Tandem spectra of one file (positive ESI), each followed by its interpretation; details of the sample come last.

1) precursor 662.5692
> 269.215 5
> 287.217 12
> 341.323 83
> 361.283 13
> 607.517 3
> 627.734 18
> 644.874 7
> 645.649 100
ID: Ion formula C41H76NO5+; adduct and structure open. This scan alone may not settle the call. Much of the strong signal is not assigned to this ion. RT = 3736 s

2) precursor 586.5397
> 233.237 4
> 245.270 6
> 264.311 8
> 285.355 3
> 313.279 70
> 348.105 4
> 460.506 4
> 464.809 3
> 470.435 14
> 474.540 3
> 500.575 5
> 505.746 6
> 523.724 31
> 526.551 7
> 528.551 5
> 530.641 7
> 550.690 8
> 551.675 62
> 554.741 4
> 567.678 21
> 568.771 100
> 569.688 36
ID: Ion formula probably C35H72NO5+. RT = 3698 s

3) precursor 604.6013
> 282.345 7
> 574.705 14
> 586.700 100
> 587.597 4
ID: Ion formula C40H78NO2+; adduct and structure open. This scan alone may not settle the call. Much of the strong signal is not assigned to this ion. RT = 3717 s

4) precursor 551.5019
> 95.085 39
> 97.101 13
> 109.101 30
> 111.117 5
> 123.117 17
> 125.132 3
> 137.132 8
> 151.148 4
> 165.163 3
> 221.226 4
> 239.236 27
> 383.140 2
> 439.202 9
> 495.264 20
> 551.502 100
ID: Ion formula C35H67O4+; adduct and structure open. Class: Glycerolipids. RT = 3699 s.
Fragment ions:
  551.502: C35H67O4+ precursor
  239.236: C16H31O+
  221.226: C16H29+
  165.163: C12H21+
  151.148: C11H19+
  137.132: C10H17+
  125.132: C9H17+
  123.117: C9H15+
  111.117: C8H15+
  109.101: C8H13+
  97.101: C7H13+
  95.085: C7H11+

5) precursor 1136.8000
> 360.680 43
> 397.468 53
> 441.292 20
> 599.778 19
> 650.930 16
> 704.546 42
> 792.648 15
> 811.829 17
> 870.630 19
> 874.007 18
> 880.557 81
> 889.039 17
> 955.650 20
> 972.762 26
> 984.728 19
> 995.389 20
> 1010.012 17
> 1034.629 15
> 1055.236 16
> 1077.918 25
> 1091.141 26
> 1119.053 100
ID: Ion formula probably C60H114NO18+. This ion alone may not settle the call. RT = 3726 s

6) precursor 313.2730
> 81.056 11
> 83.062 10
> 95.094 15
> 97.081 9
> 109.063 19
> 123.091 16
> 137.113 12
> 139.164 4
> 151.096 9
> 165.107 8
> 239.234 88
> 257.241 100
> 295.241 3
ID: Ion formula C19H37O3+; adduct and structure open. RT = 3704 s

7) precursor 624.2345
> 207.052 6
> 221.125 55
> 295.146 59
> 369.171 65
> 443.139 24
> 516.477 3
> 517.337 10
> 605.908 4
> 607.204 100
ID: Reads as siloxane background ion. This scan alone may not settle the call. RT = 3726 s

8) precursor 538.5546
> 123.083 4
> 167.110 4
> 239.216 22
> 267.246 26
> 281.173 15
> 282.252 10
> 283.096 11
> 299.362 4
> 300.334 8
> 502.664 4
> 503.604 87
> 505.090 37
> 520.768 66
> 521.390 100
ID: Ion formula probably C35H72NO2+. This scan alone may not settle the call. Much of the strong signal is not assigned to this ion. RT = 3735 s

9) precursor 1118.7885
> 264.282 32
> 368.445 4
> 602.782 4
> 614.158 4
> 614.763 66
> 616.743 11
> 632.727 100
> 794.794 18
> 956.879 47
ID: Ion formula C60H112NO17+; adduct and structure open. This scan alone may not settle the call. RT = 3731 s

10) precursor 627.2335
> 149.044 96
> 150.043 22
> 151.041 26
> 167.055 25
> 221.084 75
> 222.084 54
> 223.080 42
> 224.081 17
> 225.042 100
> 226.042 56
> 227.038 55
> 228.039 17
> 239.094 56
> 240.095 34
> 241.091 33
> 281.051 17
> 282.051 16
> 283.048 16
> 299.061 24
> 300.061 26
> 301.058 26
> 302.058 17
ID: No confident formula. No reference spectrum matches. RT = 3727 s

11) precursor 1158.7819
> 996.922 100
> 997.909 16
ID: Ion formula probably C60H113NNaO18+. This scan alone may not settle the call. RT = 3734 s

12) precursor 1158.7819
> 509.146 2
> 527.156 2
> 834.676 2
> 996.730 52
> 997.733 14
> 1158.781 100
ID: [M+Na]+ of C60H113NO18; a weak lead is CCCCCCCCCCCCCC=CC(O)C(COC1OC(CO)C(O)C(OC2OC(CO)C(O)C(O)C2O)C1OC1OC(CO)C(O)C(O)C1O)NC(=O)CCCCCCCCCCCCCCCCCCCCCCC or something close to it. RT = 3733 s.
Structure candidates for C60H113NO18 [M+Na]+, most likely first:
  17% CCCCCCCCCCCCCC=CC(O)C(COC1OC(CO)C(O)C(OC2OC(CO)C(O)C(O)C2O)C1OC1OC(CO)C(O)C(O)C1O)NC(=O)CCCCCCCCCCCCCCCCCCCCCCC
  9% CCCCCCCCCCCCCC=CC(O)C(COC1OC(COC2OC(CO)C(OC3OC(CO)C(O)C(O)C3O)C(O)C2O)C(O)C(O)C1O)NC(=O)CCCCCCCCCCCCCCCCCCCCCCC
  7% CCCCCCCCCCCCCC=CC(O)C(COC1OC(CO)C(OC2OC(CO)C(OC3OC(CO)C(O)C(O)C3O)C(O)C2O)C(O)C1O)NC(=O)CCCCCCCCCCCCCCCCCCCCCCC
  5% iGb3Cer d18:1/24:0, CCCCCCCCCCCCCC=CC(O)C(COC1OC(CO)C(OC2OC(CO)C(O)C(OC3OC(CO)C(O)C(O)C3O)C2O)C(O)C1O)NC(=O)CCCCCCCCCCCCCCCCCCCCCCC
  62% none of these
Fragment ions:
  1158.781: C60H113NNaO18+ precursor
  996.730: C54H103NNaO13+
  834.676: C48H93NNaO8+

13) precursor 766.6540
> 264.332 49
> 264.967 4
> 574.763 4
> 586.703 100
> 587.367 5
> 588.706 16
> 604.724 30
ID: Ion formula C46H88NO7+; adduct and structure open. This scan alone may not settle the call. Much of the strong signal is not assigned to this ion. RT = 3715 s

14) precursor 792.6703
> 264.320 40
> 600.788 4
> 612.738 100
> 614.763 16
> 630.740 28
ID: Ion formula C48H90NO7+; adduct and structure open. This scan alone may not settle the call. Much of the strong signal is not assigned to this ion. RT = 3715 s

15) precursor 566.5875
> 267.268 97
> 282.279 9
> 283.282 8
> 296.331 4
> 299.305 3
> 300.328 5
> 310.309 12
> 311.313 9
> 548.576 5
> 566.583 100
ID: Candidate ion formulas, none certain: C37H76NO2+, score 0.86. The first would be C37H75NO2 as [M+H]+. Under C37H76NO2+: assigned ions: 548.576 C37H74NO+, 310.309 C20H40NO+, 300.328 C19H42NO+, 296.331 C20H42N+, 282.279 C18H36NO+, 267.268 C18H35O+. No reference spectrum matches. RT = 3722 s

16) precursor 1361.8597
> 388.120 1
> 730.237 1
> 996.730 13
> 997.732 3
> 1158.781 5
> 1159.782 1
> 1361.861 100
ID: Likely formula C68H126N2O23 ([M+Na]+, ion C68H126N2NaO23+). RT = 3683 s.
Structure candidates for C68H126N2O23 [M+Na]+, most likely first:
  12% Gb4Cer d18:1/24:0, CCCCCCCCCCCCCC=CC(O)C(COC1OC(CO)C(OC2OC(CO)C(OC3OC(CO)C(O)C(OC4OC(CO)C(O)C(O)C4NC(C)=O)C3O)C(O)C2O)C(O)C1O)NC(=O)CCCCCCCCCCCCCCCCCCCCCCC
  88% none of these
Fragment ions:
  1361.861: C68H126N2NaO23+ precursor
  1158.781: C60H113NNaO18+

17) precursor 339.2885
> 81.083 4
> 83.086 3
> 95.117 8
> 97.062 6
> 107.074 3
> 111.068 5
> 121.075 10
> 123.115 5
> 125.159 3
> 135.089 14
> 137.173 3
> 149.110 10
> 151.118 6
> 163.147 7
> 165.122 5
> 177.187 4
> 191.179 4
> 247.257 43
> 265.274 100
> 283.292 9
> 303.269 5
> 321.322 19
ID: Ion formula C21H39O3+; adduct and structure open. This scan alone may not settle the call. RT = 3725 s

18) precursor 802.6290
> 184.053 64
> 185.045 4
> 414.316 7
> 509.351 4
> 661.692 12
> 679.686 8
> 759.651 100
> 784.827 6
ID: Ion formula probably C45H89NO8P+. This scan alone may not settle the call. RT = 3694 s

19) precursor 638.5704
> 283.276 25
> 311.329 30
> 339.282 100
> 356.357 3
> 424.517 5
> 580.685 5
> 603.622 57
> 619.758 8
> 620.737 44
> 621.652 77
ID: Ion formula probably C39H76NO5+. Much of the strong signal is not assigned to this ion. RT = 3731 s

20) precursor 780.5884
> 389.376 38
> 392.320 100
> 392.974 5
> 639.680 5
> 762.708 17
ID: Ion formula probably C45H83NO7P+. RT = 3699 s.
Fragment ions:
  389.376: C27H49O+

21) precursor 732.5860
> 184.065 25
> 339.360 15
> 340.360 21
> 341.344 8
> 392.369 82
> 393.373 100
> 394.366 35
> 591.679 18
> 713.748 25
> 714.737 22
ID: Ion formula C41H83NO7P+; adduct and structure open. This scan alone may not settle the call. RT = 3706 s.
Fragment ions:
  394.366: C25H48NO2+
  393.373: C26H49O2+
  339.360: C23H47O+

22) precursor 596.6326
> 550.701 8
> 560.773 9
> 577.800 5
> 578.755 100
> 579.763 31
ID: Ion formula probably C39H82NO2+. RT = 3709 s

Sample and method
Organism: Homo sapiens
MS platform: LTQ Orbitrap Velos
Study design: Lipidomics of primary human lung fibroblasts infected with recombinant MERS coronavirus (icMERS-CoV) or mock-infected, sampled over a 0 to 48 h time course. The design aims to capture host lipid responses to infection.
Run details: treatment: mock infection (control); time: 12 h; method: lipidomics LC-MS/MS, HSST3 column, positive mode; material: primary lung fibroblasts
Dataset: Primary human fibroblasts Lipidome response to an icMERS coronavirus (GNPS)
